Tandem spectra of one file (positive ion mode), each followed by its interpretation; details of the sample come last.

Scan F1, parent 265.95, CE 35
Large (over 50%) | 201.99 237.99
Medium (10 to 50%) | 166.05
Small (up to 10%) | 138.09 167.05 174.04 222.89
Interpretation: Likely inorganic or metal-containing ion. This scan alone may not settle the call. Estimated probability 0.78. RT = 22 s

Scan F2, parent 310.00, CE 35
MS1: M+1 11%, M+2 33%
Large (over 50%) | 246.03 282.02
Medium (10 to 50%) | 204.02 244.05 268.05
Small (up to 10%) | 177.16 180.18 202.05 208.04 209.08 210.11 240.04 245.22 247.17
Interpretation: Likely inorganic or metal-containing ion. This scan alone may not settle the call. Estimated probability 0.78. RT = 19 s

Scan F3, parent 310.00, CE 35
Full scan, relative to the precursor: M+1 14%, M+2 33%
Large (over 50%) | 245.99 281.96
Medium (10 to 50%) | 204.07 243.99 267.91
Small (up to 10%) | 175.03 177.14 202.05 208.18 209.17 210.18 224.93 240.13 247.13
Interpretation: Likely inorganic or metal-containing ion. This scan alone may not settle the call. Estimated probability 0.78. RT = 23 s

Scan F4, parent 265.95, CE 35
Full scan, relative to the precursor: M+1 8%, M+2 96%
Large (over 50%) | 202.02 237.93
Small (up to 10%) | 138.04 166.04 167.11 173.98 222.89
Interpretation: Likely inorganic or metal-containing ion. This scan alone may not settle the call. Estimated probability 0.78. RT = 23 s

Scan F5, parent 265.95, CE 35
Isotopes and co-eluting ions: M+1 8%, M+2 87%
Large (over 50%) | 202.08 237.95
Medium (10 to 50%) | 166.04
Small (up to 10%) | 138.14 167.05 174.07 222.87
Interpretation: Likely inorganic or metal-containing ion. This scan alone may not settle the call. Estimated probability 0.78. RT = 20 s

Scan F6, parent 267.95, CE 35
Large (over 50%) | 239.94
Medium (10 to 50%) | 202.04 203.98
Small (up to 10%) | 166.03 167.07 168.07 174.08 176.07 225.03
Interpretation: Likely inorganic or metal-containing ion. This scan alone may not settle the call. Estimated probability 0.78. RT = 25 s

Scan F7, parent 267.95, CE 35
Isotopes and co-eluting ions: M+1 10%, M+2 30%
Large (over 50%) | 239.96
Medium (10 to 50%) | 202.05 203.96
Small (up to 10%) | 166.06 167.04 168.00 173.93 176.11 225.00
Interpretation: Likely inorganic or metal-containing ion. This scan alone may not settle the call. Estimated probability 0.78. RT = 17 s

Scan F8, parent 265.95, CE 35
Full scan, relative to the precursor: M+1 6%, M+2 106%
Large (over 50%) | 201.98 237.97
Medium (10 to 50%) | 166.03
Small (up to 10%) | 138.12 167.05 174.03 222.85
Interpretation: Likely inorganic or metal-containing ion. This scan alone may not settle the call. Estimated probability 0.78. RT = 25 s

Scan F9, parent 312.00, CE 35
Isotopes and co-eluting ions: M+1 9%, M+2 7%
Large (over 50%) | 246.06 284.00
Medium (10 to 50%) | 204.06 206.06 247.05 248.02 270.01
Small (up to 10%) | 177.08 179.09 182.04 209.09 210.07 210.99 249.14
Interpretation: Likely inorganic or metal-containing ion. This scan alone may not settle the call. Estimated probability 0.78. RT = 18 s

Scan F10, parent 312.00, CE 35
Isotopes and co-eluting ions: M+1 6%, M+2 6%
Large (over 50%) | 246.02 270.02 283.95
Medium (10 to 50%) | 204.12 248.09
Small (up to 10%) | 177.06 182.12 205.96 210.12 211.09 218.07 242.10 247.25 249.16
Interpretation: Likely inorganic or metal-containing ion. This scan alone may not settle the call. Estimated probability 0.78. RT = 23 s

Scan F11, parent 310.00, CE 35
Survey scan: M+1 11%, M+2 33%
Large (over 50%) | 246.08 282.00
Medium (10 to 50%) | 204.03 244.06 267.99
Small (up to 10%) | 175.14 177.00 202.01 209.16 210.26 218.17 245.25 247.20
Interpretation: Likely inorganic or metal-containing ion. This scan alone may not settle the call. Estimated probability 0.78. RT = 18 s

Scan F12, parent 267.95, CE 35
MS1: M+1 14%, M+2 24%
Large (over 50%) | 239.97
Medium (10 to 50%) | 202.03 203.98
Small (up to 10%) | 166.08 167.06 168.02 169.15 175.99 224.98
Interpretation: Likely inorganic or metal-containing ion. This scan alone may not settle the call. Estimated probability 0.78. RT = 19 s

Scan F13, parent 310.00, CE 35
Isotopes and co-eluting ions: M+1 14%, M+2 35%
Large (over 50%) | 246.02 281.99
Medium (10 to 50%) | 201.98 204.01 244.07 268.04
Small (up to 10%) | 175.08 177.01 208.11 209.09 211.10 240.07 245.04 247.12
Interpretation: Likely inorganic or metal-containing ion. This scan alone may not settle the call. Estimated probability 0.78. RT = 21 s

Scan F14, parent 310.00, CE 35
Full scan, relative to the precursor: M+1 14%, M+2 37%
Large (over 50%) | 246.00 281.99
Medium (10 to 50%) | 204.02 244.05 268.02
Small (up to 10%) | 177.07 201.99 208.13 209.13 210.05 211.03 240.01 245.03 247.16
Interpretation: Likely inorganic or metal-containing ion. This scan alone may not settle the call. Estimated probability 0.78. RT = 24 s

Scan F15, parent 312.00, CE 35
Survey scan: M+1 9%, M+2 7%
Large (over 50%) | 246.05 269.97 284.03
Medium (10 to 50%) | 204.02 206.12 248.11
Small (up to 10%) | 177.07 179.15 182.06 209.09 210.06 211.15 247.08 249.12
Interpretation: Likely inorganic or metal-containing ion. This scan alone may not settle the call. Estimated probability 0.78. RT = 20 s

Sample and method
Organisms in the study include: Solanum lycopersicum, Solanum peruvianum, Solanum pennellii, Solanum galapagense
Mass spectrometer: LTQ-FT (Thermo Fisher Scientific)
Sample: tissue: fruit; cultivar: LA1589; organism: Solanum pimpinellifolium
Project: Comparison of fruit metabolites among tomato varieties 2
